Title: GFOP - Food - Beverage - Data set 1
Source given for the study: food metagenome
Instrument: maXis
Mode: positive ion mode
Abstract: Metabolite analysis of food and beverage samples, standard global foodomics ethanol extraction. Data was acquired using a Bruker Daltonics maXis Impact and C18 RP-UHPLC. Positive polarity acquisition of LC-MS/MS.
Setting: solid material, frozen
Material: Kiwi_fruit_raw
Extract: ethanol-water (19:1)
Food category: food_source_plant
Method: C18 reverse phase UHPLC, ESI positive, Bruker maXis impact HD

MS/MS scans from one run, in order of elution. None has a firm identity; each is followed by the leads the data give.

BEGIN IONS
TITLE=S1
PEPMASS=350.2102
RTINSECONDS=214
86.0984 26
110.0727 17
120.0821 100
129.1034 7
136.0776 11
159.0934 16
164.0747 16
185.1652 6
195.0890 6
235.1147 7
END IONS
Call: Formula: undetermined. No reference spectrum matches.

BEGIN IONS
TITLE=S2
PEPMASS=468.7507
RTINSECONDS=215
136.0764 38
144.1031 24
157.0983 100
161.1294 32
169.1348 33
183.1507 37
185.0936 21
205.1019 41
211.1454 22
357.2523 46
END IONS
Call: Low-mass fragments fit 169.1348 C9H17N2O+, 144.1031 C7H14NO2+. Formula: undetermined. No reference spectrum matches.

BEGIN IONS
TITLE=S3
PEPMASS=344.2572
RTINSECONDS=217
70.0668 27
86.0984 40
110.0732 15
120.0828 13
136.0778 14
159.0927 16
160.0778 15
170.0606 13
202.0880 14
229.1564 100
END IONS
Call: Ion C17H34N3O4+, likely [M+H]+ of C17H33N3O4; structure open. This scan alone may not settle the call.
Assigned peaks: m/z 229.1564 C11H21N2O3+ (loss of C6H13NO); m/z 170.0606 C11H8NO+ (loss of C6H26N2O3); m/z 159.0927 C10H11N2+ (loss of C7H23NO4)
